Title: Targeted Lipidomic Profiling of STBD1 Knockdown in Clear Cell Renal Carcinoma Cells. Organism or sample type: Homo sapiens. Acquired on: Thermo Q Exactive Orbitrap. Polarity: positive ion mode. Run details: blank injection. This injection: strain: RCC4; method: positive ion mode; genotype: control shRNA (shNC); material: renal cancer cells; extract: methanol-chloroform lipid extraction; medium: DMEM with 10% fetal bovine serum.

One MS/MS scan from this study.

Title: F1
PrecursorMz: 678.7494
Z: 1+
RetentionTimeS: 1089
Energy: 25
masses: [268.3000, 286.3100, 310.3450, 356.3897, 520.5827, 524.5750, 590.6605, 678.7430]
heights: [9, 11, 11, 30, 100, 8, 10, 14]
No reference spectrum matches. Ranked ion formulas (unconfirmed): C46H96NO+ 0.75. If C46H96NO+: fragments: 520.5827 C36H74N+, 356.3897 C23H50NO+.
